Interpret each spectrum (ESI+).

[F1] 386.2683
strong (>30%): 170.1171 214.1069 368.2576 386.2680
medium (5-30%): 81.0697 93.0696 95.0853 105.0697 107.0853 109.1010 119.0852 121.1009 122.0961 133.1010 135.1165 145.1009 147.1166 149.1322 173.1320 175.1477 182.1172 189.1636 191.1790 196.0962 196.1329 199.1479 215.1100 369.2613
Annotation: Likely formula C24H35NO3 ([M+H]+, ion C24H36NO3+). Estimated probability 0.89. tR 9.0 min.
Peak assignments: 81.0697 = C6H9+; 93.0696 = C7H9+; 95.0853 = C7H11+; 105.0697 = C8H9+; 107.0853 = C8H11+; 109.1010 = C8H13+; 119.0852 = C9H11+; 121.1009 = C9H13+; 122.0961 = C8H12N+; 133.1010 = C10H13+; 135.1165 = C10H15+; 145.1009 = C11H13+; 147.1166 = C11H15+; 149.1322 = C11H17+; 170.1171 = C9H16NO2+; 173.1320 = C13H17+; 175.1477 = C13H19+; 182.1172 = C10H16NO2+; 189.1636 = C14H21+; 191.1790 = C14H23+; 196.0962 = C10H14NO3+; 196.1329 = C11H18NO2+; 199.1479 = C15H19+; 368.2576 = C24H34NO2+; 386.2680 = C24H36NO3+ precursor

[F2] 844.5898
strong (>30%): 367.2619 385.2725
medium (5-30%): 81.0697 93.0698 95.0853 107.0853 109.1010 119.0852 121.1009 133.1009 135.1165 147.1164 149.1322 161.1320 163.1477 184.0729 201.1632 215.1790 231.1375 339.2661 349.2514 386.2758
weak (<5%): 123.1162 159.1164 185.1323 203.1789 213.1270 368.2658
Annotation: Tentative composition C46H89KNNaO6P+. Another ion of the same compound would help confirm this. Estimated probability 0.64. tR 8.9 min.
Peak assignments: 81.0697 = C6H9+; 93.0698 = C7H9+; 95.0853 = C7H11+; 107.0853 = C8H11+; 109.1010 = C8H13+; 119.0852 = C9H11+; 121.1009 = C9H13+; 123.1162 = C9H15+; 133.1009 = C10H13+; 135.1165 = C10H15+; 147.1164 = C11H15+; 149.1322 = C11H17+; 159.1164 = C12H15+; 161.1320 = C12H17+; 163.1477 = C12H19+; 185.1323 = C14H17+; 201.1632 = C15H21+; 203.1789 = C15H23+; 213.1270 = C15H17O+; 215.1790 = C16H23+; 231.1375 = C15H19O2+; 349.2514 = C25H33O+; 367.2619 = C25H35O2+; 385.2725 = C25H37O3+

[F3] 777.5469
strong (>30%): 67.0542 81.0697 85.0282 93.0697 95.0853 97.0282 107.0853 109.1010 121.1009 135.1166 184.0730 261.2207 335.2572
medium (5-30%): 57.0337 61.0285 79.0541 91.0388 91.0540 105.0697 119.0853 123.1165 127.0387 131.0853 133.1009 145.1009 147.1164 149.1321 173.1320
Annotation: Small ions: 173.1320 C13H17+, 149.1321 C11H17+, 147.1164 C11H15+, 145.1009 C11H13+, 135.1166 C10H15+, 133.1009 C10H13+, 131.0853 C10H11+, 127.0387 C6H7O3+, 123.1165 C9H15+, 121.1009 C9H13+, 119.0853 C9H11+, 109.1010 C8H13+, 107.0853 C8H11+, 105.0697 C8H9+, 97.0282 C5H5O2+, 95.0853 C7H11+, 93.0697 C7H9+, 91.0540 C7H7+, 91.0388 C3H7O3+, 85.0282 C4H5O2+, 81.0697 C6H9+, 79.0541 C6H7+, 67.0542 C5H7+, 61.0285 C2H5O2+, 57.0337 C3H5O+. Possible markers: 91.0540 (benzyl or tropylium). tR 9.0 min.

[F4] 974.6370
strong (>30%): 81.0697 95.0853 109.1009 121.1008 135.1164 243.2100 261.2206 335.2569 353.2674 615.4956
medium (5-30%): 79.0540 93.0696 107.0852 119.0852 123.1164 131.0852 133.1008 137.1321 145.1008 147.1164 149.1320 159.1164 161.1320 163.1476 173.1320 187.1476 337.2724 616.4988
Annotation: Small ions: 173.1320 C13H17+, 163.1476 C12H19+, 161.1320 C12H17+, 159.1164 C12H15+, 149.1320 C11H17+, 147.1164 C11H15+, 145.1008 C11H13+, 137.1321 C10H17+, 135.1164 C10H15+, 133.1008 C10H13+, 131.0852 C10H11+, 123.1164 C9H15+, 121.1008 C9H13+, 119.0852 C9H11+, 109.1009 C8H13+, 107.0852 C8H11+, 95.0853 C7H11+, 93.0696 C7H9+, 81.0697 C6H9+, 79.0540 C6H7+. tR 9.0 min.

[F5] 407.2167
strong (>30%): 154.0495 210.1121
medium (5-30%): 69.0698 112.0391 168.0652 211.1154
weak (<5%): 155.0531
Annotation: Formula candidates: C21H31N2O6+ 0.46. Small ions: 168.0652 C8H10NO3+, 154.0495 C7H8NO3+, 112.0391 C5H6NO2+, 69.0698 C5H9+. tR 8.9 min.

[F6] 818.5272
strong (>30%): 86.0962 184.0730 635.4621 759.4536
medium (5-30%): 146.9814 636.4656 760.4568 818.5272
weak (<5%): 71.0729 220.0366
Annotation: Tentatively the lipid PC 36:5;O (C44H78NO9P, [M+Na]+). Estimated probability 0.53. tR 9.0 min.
Peak assignments: 86.0962 = C5H12N+; 146.9814 = C2H5NaO4P+; 759.4536 = C41H69NaO9P+; 818.5272 = C44H78NNaO9P+ precursor

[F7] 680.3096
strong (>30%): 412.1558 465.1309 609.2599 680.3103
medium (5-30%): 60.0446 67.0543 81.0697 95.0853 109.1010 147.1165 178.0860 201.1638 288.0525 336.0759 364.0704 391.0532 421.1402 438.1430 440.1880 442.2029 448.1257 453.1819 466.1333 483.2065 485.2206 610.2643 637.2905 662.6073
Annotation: Small ions: 147.1165 C11H15+, 109.1010 C8H13+, 95.0853 C7H11+, 81.0697 C6H9+, 67.0543 C5H7+, 60.0446 C2H6NO+. tR 9.0 min.

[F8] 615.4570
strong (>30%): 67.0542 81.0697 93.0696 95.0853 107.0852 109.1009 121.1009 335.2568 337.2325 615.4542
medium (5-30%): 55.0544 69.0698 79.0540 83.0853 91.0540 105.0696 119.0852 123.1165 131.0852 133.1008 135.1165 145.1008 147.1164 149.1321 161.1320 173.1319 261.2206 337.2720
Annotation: Formula candidates: C33H63N2O8+ 0.61. Under C33H63N2O8+: fragments: 337.2720 C21H37O3+, 337.2325 C15H33N2O6+, 335.2568 C21H35O3+, 261.2206 C18H29O+, 173.1319 C13H17+, 161.1320 C12H17+, 149.1321 C11H17+, 147.1164 C11H15+, 145.1008 C11H13+, 135.1165 C10H15+, 133.1008 C10H13+, 131.0852 C10H11+, 123.1165 C9H15+, 121.1009 C9H13+, 119.0852 C9H11+, 109.1009 C8H13+, 107.0852 C8H11+, 105.0696 C8H9+, 95.0853 C7H11+, 93.0696 C7H9+, 91.0540 C7H7+, 83.0853 C6H11+, 81.0697 C6H9+, 79.0540 C6H7+, 69.0698 C5H9+, 67.0542 C5H7+, 55.0544 C4H7+. tR 8.9 min.

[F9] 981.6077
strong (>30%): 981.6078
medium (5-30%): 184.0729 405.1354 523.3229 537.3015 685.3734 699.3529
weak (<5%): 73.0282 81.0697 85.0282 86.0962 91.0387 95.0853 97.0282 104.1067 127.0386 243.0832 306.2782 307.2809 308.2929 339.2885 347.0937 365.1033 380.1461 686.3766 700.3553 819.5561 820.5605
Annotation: Mass differences fit C6H10O5 to 819.5561. Small ions: 127.0386 C6H7O3+, 104.1067 C5H14NO+, 97.0282 C5H5O2+, 95.0853 C7H11+, 91.0387 C3H7O3+, 86.0962 C5H12N+, 85.0282 C4H5O2+, 81.0697 C6H9+, 73.0282 C3H5O2+. tR 8.8 min.

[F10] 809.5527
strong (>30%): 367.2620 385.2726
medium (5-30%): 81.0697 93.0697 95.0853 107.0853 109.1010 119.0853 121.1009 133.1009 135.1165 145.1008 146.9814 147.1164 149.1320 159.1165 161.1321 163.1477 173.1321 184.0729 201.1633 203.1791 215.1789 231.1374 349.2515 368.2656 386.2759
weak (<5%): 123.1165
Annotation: Small ions: 173.1321 C13H17+, 163.1477 C12H19+, 161.1321 C12H17+, 159.1165 C12H15+, 149.1320 C11H17+, 147.1164 C11H15+, 145.1008 C11H13+, 135.1165 C10H15+, 133.1009 C10H13+, 121.1009 C9H13+, 119.0853 C9H11+, 109.1010 C8H13+, 107.0853 C8H11+, 95.0853 C7H11+, 93.0697 C7H9+, 81.0697 C6H9+. tR 8.9 min.

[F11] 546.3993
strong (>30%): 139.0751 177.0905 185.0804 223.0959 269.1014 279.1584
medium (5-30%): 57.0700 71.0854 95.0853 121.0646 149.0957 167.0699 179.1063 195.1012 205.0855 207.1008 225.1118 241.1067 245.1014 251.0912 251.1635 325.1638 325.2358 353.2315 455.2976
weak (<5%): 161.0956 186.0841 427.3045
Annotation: Tentative composition C29H56NO8+. Estimated probability 0.56. tR 8.9 min.
Peak assignments: 57.0700 = C4H9+; 71.0854 = C5H11+; 95.0853 = C7H11+; 121.0646 = C8H9O+; 139.0751 = C8H11O2+; 149.0957 = C10H13O+; 161.0956 = C11H13O+; 167.0699 = C9H11O3+; 177.0905 = C11H13O2+; 179.1063 = C11H15O2+; 185.0804 = C9H13O4+; 195.1012 = C11H15O3+; 205.0855 = C12H13O3+; 207.1008 = C12H15O3+; 223.0959 = C12H15O4+; 225.1118 = C12H17O4+; 241.1067 = C12H17O5+; 245.1014 = C11H17O6+; 251.0912 = C13H15O5+; 251.1635 = C15H23O3+; 269.1014 = C13H17O6+; 279.1584 = C16H23O4+; 325.2358 = C19H33O4+; 427.3045 = C24H43O6+

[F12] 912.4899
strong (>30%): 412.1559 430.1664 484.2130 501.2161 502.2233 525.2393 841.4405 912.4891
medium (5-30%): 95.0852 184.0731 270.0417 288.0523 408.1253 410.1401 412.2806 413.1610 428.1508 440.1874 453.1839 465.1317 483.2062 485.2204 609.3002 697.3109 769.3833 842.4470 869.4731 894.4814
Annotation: Mass differences fit H2O to 894.4814. Small ions: 95.0852 C7H11+. tR 9.0 min.

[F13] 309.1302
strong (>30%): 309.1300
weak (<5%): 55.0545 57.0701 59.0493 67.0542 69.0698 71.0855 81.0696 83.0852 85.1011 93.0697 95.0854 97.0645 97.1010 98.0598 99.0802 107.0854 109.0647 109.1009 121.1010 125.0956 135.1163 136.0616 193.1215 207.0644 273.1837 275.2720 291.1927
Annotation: Likely formula C14H22O6 ([M+Na]+, ion C14H22NaO6+). Estimated probability 0.74. tR 8.9 min.
Peak assignments: 55.0545 = C4H7+; 57.0701 = C4H9+; 59.0493 = C3H7O+; 67.0542 = C5H7+; 69.0698 = C5H9+; 71.0855 = C5H11+; 81.0696 = C6H9+; 83.0852 = C6H11+; 85.1011 = C6H13+; 93.0697 = C7H9+; 95.0854 = C7H11+; 97.0645 = C6H9O+; 97.1010 = C7H13+; 99.0802 = C6H11O+; 107.0854 = C8H11+; 109.0647 = C7H9O+; 109.1009 = C8H13+; 121.1010 = C9H13+; 125.0956 = C8H13O+; 135.1163 = C10H15+; 193.1215 = C12H17O2+; 207.0644 = C11H11O4+; 309.1300 = C14H22NaO6+ precursor

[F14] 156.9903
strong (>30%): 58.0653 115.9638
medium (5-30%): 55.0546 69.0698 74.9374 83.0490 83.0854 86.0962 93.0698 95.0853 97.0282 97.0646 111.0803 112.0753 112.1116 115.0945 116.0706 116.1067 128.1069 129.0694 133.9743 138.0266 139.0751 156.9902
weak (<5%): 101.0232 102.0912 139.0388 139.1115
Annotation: No annotation. tR 8.9 min.

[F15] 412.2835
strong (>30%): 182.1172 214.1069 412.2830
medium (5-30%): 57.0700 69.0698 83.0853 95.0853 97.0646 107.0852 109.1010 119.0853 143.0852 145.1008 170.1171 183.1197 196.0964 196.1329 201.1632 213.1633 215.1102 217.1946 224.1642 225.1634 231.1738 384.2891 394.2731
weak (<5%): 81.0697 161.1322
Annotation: The ion is C26H38NO3+. Class: Prenol lipids. Estimated probability 0.99. tR 9.0 min.
Peak assignments: 57.0700 = C4H9+; 69.0698 = C5H9+; 81.0697 = C6H9+; 83.0853 = C6H11+; 95.0853 = C7H11+; 97.0646 = C6H9O+; 107.0852 = C8H11+; 109.1010 = C8H13+; 119.0853 = C9H11+; 143.0852 = C11H11+; 145.1008 = C11H13+; 161.1322 = C12H17+; 170.1171 = C9H16NO2+; 182.1172 = C10H16NO2+; 196.0964 = C10H14NO3+; 196.1329 = C11H18NO2+; 201.1632 = C15H21+; 213.1633 = C16H21+; 217.1946 = C16H25+; 224.1642 = C13H22NO2+; 225.1634 = C17H21+; 231.1738 = C16H23O+; 384.2891 = C25H38NO2+; 394.2731 = C26H36NO2+; 412.2830 = C26H38NO3+ precursor

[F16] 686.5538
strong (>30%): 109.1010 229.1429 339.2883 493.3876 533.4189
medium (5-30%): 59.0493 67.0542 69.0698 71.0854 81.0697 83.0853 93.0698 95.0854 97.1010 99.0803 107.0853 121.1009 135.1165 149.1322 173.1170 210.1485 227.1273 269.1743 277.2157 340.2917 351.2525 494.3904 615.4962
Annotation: Tentative composition C39H76NO8+. tR 9.0 min.
Peak assignments: 59.0493 = C3H7O+; 67.0542 = C5H7+; 69.0698 = C5H9+; 71.0854 = C5H11+; 81.0697 = C6H9+; 83.0853 = C6H11+; 93.0698 = C7H9+; 95.0854 = C7H11+; 97.1010 = C7H13+; 99.0803 = C6H11O+; 107.0853 = C8H11+; 109.1010 = C8H13+; 121.1009 = C9H13+; 135.1165 = C10H15+; 149.1322 = C11H17+; 173.1170 = C9H17O3+; 210.1485 = C12H20NO2+; 227.1273 = C12H19O4+; 229.1429 = C12H21O4+; 269.1743 = C15H25O4+; 277.2157 = C18H29O2+; 339.2883 = C21H39O3+; 351.2525 = C21H35O4+; 615.4962 = C39H67O5+

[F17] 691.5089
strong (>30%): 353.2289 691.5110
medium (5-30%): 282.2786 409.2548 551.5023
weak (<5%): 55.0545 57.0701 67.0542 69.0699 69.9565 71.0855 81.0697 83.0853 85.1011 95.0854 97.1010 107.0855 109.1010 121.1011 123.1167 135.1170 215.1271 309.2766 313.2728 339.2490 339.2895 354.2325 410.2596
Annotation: Small ions: 109.1010 C8H13+, 97.1010 C7H13+, 95.0854 C7H11+, 83.0853 C6H11+, 81.0697 C6H9+, 71.0855 C5H11+, 69.0699 C5H9+, 67.0542 C5H7+, 57.0701 C4H9+. tR 9.0 min.

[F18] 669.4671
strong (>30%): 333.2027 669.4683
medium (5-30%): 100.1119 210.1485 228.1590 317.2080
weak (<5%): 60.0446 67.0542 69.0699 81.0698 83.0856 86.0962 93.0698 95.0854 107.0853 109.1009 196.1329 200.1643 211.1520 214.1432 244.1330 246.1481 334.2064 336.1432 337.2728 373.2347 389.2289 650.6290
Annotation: Tentative composition C39H66NaO7+. tR 9.0 min.
Peak assignments: 67.0542 = C5H7+; 69.0699 = C5H9+; 81.0698 = C6H9+; 83.0856 = C6H11+; 95.0854 = C7H11+; 109.1009 = C8H13+; 317.2080 = C18H30NaO3+; 333.2027 = C18H30NaO4+; 337.2728 = C21H37O3+; 373.2347 = C21H34NaO4+; 389.2289 = C21H34NaO5+; 669.4683 = C39H66NaO7+ precursor

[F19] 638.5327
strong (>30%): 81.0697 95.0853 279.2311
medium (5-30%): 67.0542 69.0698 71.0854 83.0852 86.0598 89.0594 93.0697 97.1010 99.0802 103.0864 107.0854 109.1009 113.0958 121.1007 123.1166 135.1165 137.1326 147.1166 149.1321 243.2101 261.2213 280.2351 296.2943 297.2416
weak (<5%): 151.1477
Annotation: Tentative composition C38H72NO6+. A better scan would help confirm this. Estimated probability 0.63. tR 8.9 min.
Chance of each structure: CCCCCCCCCCCCCCCCCC(=O)OCC1(CC)COC2(CC(C)(CC)N(OC(C)=O)C(C)(CC)C2C)OC1 as [M+H]+ (0.20); CCCCCCCCCCCCC(O)C1CCC(C2CC(CCCCCCCCCCCCC3=CC(C)OC3=O)OCO2)O1 as [M+NH4]+ (0.03); something else (0.77)
Peak assignments: 67.0542 = C5H7+; 69.0698 = C5H9+; 71.0854 = C5H11+; 81.0697 = C6H9+; 83.0852 = C6H11+; 86.0598 = C4H8NO+; 93.0697 = C7H9+; 95.0853 = C7H11+; 97.1010 = C7H13+; 99.0802 = C6H11O+; 107.0854 = C8H11+; 109.1009 = C8H13+; 113.0958 = C7H13O+; 121.1007 = C9H13+; 123.1166 = C9H15+; 135.1165 = C10H15+; 137.1326 = C10H17+; 147.1166 = C11H15+; 149.1321 = C11H17+; 151.1477 = C11H19+; 243.2101 = C18H27+; 261.2213 = C18H29O+; 279.2311 = C18H31O2+; 296.2943 = C19H38NO+; 297.2416 = C18H33O3+

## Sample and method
Organism: Alternaria
Instrument: Q Exactive
This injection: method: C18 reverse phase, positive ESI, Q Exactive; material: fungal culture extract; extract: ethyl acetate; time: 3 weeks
Dataset: Chemical and Genetic Fungal Diversity
